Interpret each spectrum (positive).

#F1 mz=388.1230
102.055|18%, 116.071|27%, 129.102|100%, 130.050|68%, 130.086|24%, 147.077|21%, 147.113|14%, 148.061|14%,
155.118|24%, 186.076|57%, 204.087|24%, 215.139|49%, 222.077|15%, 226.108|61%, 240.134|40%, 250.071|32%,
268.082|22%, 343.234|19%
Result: Low-mass fragments fit 155.118 C8H15N2O+, 147.113 C6H15N2O2+, 147.077 C5H11N2O3+, 130.086 C6H12NO2+, 130.050 C5H8NO3+, 129.102 C6H13N2O+, 116.071 C5H10NO2+, 102.055 C4H8NO2+. No confident formula. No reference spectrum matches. tR 0.6 min.

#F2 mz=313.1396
103.039|7% = C4H7O3+, 162.128|7% = C11H16N+ (C3H5NO6 lost), 164.144|40% = C11H18N+ (C3H3NO6 lost), 181.170|28% = C11H21N2+ (C3O6 lost), 233.129|100% = C13H17N2O2+ (CH4O4 lost), 234.132|9%, 277.119|12% = C14H17N2O4+ (2 H2O lost), 313.140|3% = C14H21N2O6+ precursor
Result: Tentative composition C14H21N2O6+. Another ion of the same compound would help confirm this. Confidence 0.66. tR 1.7 min.

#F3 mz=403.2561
116.071|3%, 129.102|100% = C6H13N2O+, 130.106|4%, 147.113|4%, 175.108|5% = C7H15N2O3+, 175.119|4%, 189.124|4%, 201.123|7% = C9H17N2O3+,
229.119|5% = C10H17N2O4+ (C8H18N2O2 lost), 243.171|4% = C12H23N2O3+ (C6H12N2O3 lost), 254.150|7% = C12H20N3O3+ (C6H15NO3 lost), 260.197|16% = C12H26N3O3+ (C6H9NO3 lost), 272.160|3%, 288.203|5%, 290.171|5% = C12H24N3O5+ (C6H11NO lost), 385.244|3%,
403.256|18% = C18H35N4O6+ precursor
Result: Ion C18H35N4O6+, likely [M+H]+ of C18H34N4O6; structure open. Confidence 0.80. tR 1.7 min.

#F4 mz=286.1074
103.054|20% = C8H7+ (C8H9NO4 lost), 107.049|10% = C7H7O+ (C9H9NO3 lost), 116.071|5% = C5H10NO2+ (C11H6O2 lost), 129.102|2%, 130.065|4% = C9H8N+ (C7H8O4 lost), 131.049|50% = C9H7O+ (C7H9NO3 lost), 132.052|2%, 138.055|36% = C7H8NO2+ (C9H8O2 lost),
139.058|2%, 142.050|5% = C6H8NO3+ (C10H8O lost), 144.102|3%, 149.060|9% = C9H9O2+ (C7H7NO2 lost), 152.046|3%, 172.041|2%, 198.132|2%, 268.097|3% = C16H14NO3+ (H2O lost),
269.103|3%, 286.108|100% = C16H16NO4+ precursor
Result: Ion C16H16NO4+, likely [M+H]+ of C16H15NO4; structure open. Confidence 0.83. tR 1.8 min.

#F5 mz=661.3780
100.039|14% = C4H6NO2+, 129.102|16% = C6H13N2O+, 138.128|18% = C9H16N+, 166.086|20% = C9H12NO2+, 168.102|40% = C9H14NO2+, 182.118|52% = C10H16NO2+, 183.113|12% = C9H15N2O2+, 185.129|16% = C9H17N2O2+,
199.144|13% = C10H19N2O2+, 201.124|82% = C9H17N2O3+, 237.160|24% = C13H21N2O2+, 255.171|27% = C13H23N2O3+, 263.139|21% = C14H19N2O3+, 281.150|100%, 299.160|34%, 319.234|45% = C14H31N4O4+,
399.261|15%, 617.388|33% = C28H53N6O9+ (CO2 lost)
Result: Tentative composition C29H53N6O11+. Confidence 0.69. tR 2.1 min.

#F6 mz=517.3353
116.071|20% = C5H10NO2+, 119.118|13% = C5H15N2O+, 129.102|27% = C6H13N2O+, 153.102|21% = C8H13N2O+, 166.086|13% = C9H12NO2+, 181.097|57% = C9H13N2O2+, 197.129|14% = C10H17N2O2+, 199.108|32% = C9H15N2O3+,
201.124|80% = C9H17N2O3+, 219.134|27%, 243.134|52% = C11H19N2O4+, 265.116|19%, 275.053|15%, 275.139|66% = C15H19N2O3+, 316.151|19% = C13H22N3O6+, 319.234|95% = C14H31N4O4+ (C9H14N2O3 lost),
401.240|13% = C18H33N4O6+ (C5H12N2O lost), 517.336|100% = C23H45N6O7+ precursor
Result: [M+H]+ of C23H44N6O7; a weak lead is abloxime / IC202C, NCCCCCN(O)C(=O)CCC(=O)NCCCCCN(O)C(=O)CCC(=O)NCCCCC=NO or something close to it. Confidence 0.53. tR 2.2 min.

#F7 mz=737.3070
127.039|31% = C6H7O3+, 129.055|10% = C6H9O3+, 145.050|17% = C6H9O4+, 159.065|25% = C7H11O4+, 177.076|100% = C7H13O5+, 178.079|4%
Result: Tentative composition C29H53O21+. Confidence 0.77. tR 2.4 min.

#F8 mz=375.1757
102.055|19% = C4H8NO2+, 130.050|17% = C5H8NO3+, 132.102|24% = C6H14NO2+, 148.060|38% = C5H10NO4+, 150.058|19%, 180.066|25% = C9H10NO3+ (C7H17NO5 lost), 182.118|44% = C10H16NO2+ (C6H11NO6 lost), 197.129|21% = C10H17N2O2+ (C6H10O6 lost),
198.076|23% = C9H12NO4+ (C7H15NO4 lost), 200.128|45% = C10H18NO3+ (C6H9NO5 lost), 212.103|33%, 215.103|16% = C9H15N2O4+ (C7H12O4 lost), 215.139|30% = C10H19N2O3+ (C6H8O5 lost), 228.123|52% = C11H18NO4+ (C5H9NO4 lost), 243.134|15% = C11H19N2O4+ (C5H8O4 lost), 244.082|38% = C10H14NO6+ (C6H13NO2 lost),
251.139|28% = C13H19N2O3+ (C3H8O5 lost), 348.192|100%
Result: Ion C16H27N2O8+, likely [M+H]+ of C16H26N2O8; structure open. Likely class: Carboxylic acids and derivatives. This scan alone may not settle the call. Confidence 0.92. tR 2.7 min.

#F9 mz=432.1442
103.054|26% = C8H7+, 107.049|10% = C7H7O+, 120.081|4%, 131.049|44% = C9H7O+, 149.060|6% = C9H9O2+, 256.097|13% = C15H14NO3+ (C10H8O3 lost), 284.092|100% = C16H14NO4+ (C9H8O2 lost), 285.096|10%,
351.056|11%, 381.161|4%, 391.146|4%, 432.144|34% = C25H22NO6+ precursor
Result: Tentative composition C25H22NO6+. Confidence 0.78. tR 3.8 min.

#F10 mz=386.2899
102.055|18% = C4H8NO2+, 109.101|3%, 123.042|4%, 123.081|3%, 123.117|3%, 130.050|85% = C5H8NO3+, 148.061|100% = C5H10NO4+, 239.237|3%,
255.120|5%
Result: Likely N-Palmitoyl glutamic acid, CCCCCCCCCCCCCCCC(=O)NC(CCC(=O)O)C(=O)O or a close isomer (C21H39NO5, [M+H]+). Likely class: Carboxylic acids and derivatives. Confidence 0.88. tR 7.8 min.
Possible structures for C21H39NO5 [M+H]+ (probability): N-Palmitoyl glutamic acid, CCCCCCCCCCCCCCCC(=O)NC(CCC(=O)O)C(=O)O, p=0.88; not listed, p=0.12

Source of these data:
Organism: Streptomyces sp. OK228
MS platform: Q Exactive
Preparation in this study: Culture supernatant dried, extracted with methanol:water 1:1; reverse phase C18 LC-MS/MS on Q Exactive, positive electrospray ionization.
Sample: material: culture supernatant; extract: methanol-water (1:1); method: C18 reverse phase, positive mode, Q Exactive; medium: R2A; strain: Streptomyces sp. OK228
Study: Populus trees 153 microbial isolates
